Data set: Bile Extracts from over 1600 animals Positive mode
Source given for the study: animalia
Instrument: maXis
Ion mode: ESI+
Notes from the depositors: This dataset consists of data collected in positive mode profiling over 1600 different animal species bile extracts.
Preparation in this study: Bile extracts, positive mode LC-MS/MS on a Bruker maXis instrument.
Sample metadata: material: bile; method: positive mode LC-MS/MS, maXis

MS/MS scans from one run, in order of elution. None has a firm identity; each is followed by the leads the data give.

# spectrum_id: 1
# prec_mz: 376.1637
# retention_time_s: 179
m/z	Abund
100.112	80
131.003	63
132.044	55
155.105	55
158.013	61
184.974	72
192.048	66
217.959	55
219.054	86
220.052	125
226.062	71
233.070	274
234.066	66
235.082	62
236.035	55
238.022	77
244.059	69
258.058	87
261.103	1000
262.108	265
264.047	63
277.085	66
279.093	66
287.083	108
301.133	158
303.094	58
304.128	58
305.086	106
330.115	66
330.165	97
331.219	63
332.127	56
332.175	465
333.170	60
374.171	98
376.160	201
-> [M+H]+ of C19H22FN3O4; best candidate, uncertain: Gatifloxacin, COc1c(N2CCNC(C)C2)c(F)cc2c(=O)c(C(=O)O)cn(C3CC3)c12. Likely class: Quinolines and derivatives.
Annotated peaks: 332.175 C18H23FN3O2+; 332.127 C18H19FNO4+; 330.115 C18H17FNO4+; 304.128 C15H18N3O4+; 301.133 C17H18FN2O2+; 287.083 C15H12FN2O3+; 279.093 C17H12FN2O+; 244.059 C13H10NO4+; 236.035 C11H7FNO4+; 234.066 C11H9FN3O2+; 233.070 C12H10FN2O2+; 220.052 C10H7FN3O2+; 100.112 C6H14N+
Structure candidates for C19H22FN3O4 [M+H]+, most likely first: Gatifloxacin, COc1c(N2CCNC(C)C2)c(F)cc2c(=O)c(C(=O)O)cn(C3CC3)c12: 0.58; other: 0.42

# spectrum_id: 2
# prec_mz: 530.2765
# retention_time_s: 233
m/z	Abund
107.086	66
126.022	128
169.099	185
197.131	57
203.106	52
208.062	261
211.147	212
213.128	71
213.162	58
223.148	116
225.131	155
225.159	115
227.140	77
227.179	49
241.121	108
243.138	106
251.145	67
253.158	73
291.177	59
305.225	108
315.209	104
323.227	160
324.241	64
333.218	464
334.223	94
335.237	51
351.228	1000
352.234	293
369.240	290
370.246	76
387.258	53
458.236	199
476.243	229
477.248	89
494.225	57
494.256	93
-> The ion is C26H44NO8S+. Likely class: Steroids and steroid derivatives.
Annotated peaks: 494.256 C26H40NO6S+; 458.236 C26H36NO4S+; 369.240 C24H33O3+; 335.237 C24H31O+; 315.209 C24H27+; 305.225 C23H29+; 291.177 C18H27OS+; 253.158 C18H21O+; 251.145 C15H23OS+; 243.138 C16H19O2+; 241.121 C16H17O2+; 227.179 C17H23+; 225.131 C13H21OS+; 223.148 C17H19+; 213.128 C15H17O+; 211.147 C16H19+; 208.062 C10H10NO4+; 203.106 C13H15O2+; 197.131 C15H17+; 126.022 C2H8NO3S+; 107.086 C8H11+
Structure candidates for C26H43NO8S [M+H]+, most likely first: CC(C=CC(=O)NCCS(=O)(=O)O)C1CCC2C3C(O)C(O)C4CC(O)CCC4(C)C3CC(O)C12C: 0.12; CC(CCC(=O)NCCS(=O)(=O)O)C1CCC2C3C(OO)C=C4CC(O)CCC4(C)C3CC(O)C12C (in silico): 0.03; other: 0.85

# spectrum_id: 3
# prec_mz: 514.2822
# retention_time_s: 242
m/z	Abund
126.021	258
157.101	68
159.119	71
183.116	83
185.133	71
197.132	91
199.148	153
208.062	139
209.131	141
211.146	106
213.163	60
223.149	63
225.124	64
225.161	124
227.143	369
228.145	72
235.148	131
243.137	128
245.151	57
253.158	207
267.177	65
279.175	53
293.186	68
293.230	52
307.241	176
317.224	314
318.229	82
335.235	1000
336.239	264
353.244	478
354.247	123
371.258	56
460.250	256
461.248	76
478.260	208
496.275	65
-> [M+H]+ of C26H43NO7S, probably 7-oxo-taurodeoxycholate, CC(CCC(=O)NCCS(=O)(=O)O)C1CCC2C3C(=O)CC4CC(O)CCC4(C)C3CC(O)C12C. Likely class: Steroids and steroid derivatives.
Annotated peaks: 496.275 C26H42NO6S+; 478.260 C26H40NO5S+; 460.250 C26H38NO4S+; 371.258 C24H35O3+; 335.235 C24H31O+; 317.224 C24H29+; 307.241 C23H31+; 279.175 C20H23O+; 267.177 C16H27OS+; 253.158 C18H21O+; 243.137 C16H19O2+; 235.148 C18H19+; 227.143 C16H19O+; 223.149 C17H19+; 213.163 C16H21+; 209.131 C16H17+; 208.062 C7H14NO4S+ (piece *C(C)CCC(=O)NCCS(=O)(=O)O); 199.148 C15H19+; 197.132 C15H17+; 185.133 C14H17+; 183.116 C14H15+; 159.119 C9H19S+; 157.101 C12H13+; 126.021 C2H8NO3S+
Structure candidates for C26H43NO7S [M+H]+, most likely first: 7-oxo-taurodeoxycholate, CC(CCC(=O)NCCS(=O)(=O)O)C1CCC2C3C(=O)CC4CC(O)CCC4(C)C3CC(O)C12C: 0.70; other: 0.30

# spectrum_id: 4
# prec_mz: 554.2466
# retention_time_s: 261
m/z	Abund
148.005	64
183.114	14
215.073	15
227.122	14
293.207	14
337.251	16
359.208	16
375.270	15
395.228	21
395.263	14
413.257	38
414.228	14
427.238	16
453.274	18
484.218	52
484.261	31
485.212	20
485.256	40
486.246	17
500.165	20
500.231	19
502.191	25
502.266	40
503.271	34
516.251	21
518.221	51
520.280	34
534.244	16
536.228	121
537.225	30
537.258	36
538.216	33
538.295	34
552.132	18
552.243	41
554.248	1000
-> Ion formula probably C29H36N3O8+. This scan alone may not settle the call.

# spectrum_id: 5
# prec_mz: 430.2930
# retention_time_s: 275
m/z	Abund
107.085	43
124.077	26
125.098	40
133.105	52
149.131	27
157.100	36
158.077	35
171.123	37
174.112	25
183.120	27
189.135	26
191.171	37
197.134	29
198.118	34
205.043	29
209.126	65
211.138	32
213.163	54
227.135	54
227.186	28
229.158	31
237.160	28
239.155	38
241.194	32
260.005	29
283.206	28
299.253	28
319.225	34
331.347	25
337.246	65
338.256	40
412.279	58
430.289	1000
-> The ion is C24H41NNaO4+. Another ion of the same compound would help confirm this.

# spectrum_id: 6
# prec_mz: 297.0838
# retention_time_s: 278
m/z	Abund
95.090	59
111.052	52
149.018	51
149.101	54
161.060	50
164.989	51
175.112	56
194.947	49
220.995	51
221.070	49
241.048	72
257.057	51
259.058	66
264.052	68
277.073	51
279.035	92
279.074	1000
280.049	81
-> [M+H]+ of C14H11F3N2O2; best candidate, uncertain: Flunixin, Cc1c(Nc2ncccc2C(=O)O)cccc1C(F)(F)F. Likely class: Benzene and substituted derivatives.
Annotated peaks: 279.074 C14H10F3N2O+; 241.048 C12H8F3O2+; 161.060 C10H9O2+
Structure candidates for C14H11F3N2O2 [M+H]+, most likely first: Flunixin, Cc1c(Nc2ncccc2C(=O)O)cccc1C(F)(F)F: 0.60; other: 0.40

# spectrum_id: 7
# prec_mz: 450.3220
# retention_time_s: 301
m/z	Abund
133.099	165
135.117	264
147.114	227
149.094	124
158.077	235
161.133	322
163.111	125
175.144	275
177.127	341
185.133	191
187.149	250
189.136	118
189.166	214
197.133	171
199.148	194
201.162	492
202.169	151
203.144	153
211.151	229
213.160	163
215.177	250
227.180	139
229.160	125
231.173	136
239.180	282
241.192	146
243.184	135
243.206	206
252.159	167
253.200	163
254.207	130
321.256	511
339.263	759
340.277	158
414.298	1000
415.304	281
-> [M+H]+ of C26H43NO5, probably Glycoursodeoxycholic acid, CC(CCC(=O)NCC(=O)O)C1CCC2C3C(O)CC4CC(O)CCC4(C)C3CCC12C.
Annotated peaks: 414.298 C26H40NO3+; 340.277 C24H36O+•; 321.256 C24H33+; 252.159 C14H22NO3+; 239.180 C18H23+; 231.173 C16H23O+; 229.160 C16H21O+; 227.180 C17H23+; 203.144 C14H19O+; 199.148 C15H19+; 197.133 C15H17+; 187.149 C14H19+; 185.133 C14H17+; 177.127 C12H17O+; 163.111 C11H15O+; 161.133 C12H17+; 135.117 C10H15+
Structure candidates for C26H43NO5 [M+H]+, most likely first: Glycoursodeoxycholic acid, CC(CCC(=O)NCC(=O)O)C1CCC2C3C(O)CC4CC(O)CCC4(C)C3CCC12C: 0.81; glycodeoxycholic acid, CC(CCC(=O)NCC(=O)O)C1CCC2C3CCC4CC(O)CCC4(C)C3CC(O)C12C: 0.03; other: 0.16

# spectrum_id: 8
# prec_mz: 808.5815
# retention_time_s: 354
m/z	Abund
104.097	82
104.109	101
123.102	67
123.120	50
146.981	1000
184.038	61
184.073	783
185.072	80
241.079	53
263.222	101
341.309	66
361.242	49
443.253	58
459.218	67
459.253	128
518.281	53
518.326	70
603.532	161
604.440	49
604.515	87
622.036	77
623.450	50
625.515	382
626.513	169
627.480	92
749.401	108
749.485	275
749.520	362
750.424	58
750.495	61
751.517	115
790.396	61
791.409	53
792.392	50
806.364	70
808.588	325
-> Ion formula probably C46H83NO8P+.

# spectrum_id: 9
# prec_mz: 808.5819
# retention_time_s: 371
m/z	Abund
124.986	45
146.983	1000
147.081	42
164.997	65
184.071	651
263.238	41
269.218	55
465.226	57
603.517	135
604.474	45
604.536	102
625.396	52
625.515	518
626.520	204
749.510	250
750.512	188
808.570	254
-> The ion is C46H83NO8P+.

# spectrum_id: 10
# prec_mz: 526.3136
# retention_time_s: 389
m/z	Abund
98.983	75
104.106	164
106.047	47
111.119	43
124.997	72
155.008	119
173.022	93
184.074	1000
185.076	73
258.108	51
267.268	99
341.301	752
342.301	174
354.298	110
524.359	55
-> A weak lead: LPS 18:0, C24H48NO9P, [M+H]+.
Annotated peaks: 354.298 C21H40NO3+; 342.301 C20H40NO3+; 267.268 C18H35O+; 258.108 C8H21NO6P+; 184.074 C5H15NO4P+; 104.106 C5H14NO+; 98.983 H4O4P+

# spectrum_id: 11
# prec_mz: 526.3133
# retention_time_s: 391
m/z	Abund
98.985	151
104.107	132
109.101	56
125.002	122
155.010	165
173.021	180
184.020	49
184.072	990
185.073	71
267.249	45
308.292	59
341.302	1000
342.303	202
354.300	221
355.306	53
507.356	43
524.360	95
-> A weak lead: LPS 18:0, C24H48NO9P, [M+H]+.
Annotated peaks: 354.300 C21H40NO3+; 341.302 C21H41O3+; 184.072 C9H12O4+•; 173.021 C3H10O6P+; 155.010 C3H8O5P+; 109.101 C8H13+; 104.107 C5H14NO+

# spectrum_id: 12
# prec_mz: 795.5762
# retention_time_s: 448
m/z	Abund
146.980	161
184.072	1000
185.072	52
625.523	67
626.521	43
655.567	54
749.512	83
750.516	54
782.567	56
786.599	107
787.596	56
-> Ion formula probably C45H81NO8P+.

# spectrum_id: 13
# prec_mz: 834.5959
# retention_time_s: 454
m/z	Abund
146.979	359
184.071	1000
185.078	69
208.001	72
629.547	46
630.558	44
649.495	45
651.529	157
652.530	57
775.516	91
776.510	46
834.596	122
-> Ion formula probably C48H85NO8P+. This scan alone may not settle the call.

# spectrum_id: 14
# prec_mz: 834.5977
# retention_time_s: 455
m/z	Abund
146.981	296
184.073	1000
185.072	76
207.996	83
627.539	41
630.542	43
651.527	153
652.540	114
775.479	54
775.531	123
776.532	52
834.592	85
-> Likely formula C48H84NO8P ([M+H]+, ion C48H85NO8P+). Likely class: Glycerophospholipids. This scan alone may not settle the call.
Annotated peaks: 834.592 precursor; 775.531 C45H76O8P+; 627.539 C41H71O4+; 184.073 C5H15NO4P+

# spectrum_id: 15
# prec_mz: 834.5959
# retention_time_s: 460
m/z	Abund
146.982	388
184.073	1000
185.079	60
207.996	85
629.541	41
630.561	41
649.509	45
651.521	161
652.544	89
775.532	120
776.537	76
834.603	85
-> Likely formula C48H84NO8P ([M+H]+, ion C48H85NO8P+). Likely class: Glycerophospholipids. This scan alone may not settle the call.
Annotated peaks: 834.603 precursor; 775.532 C45H76O8P+; 184.073 C5H15NO4P+
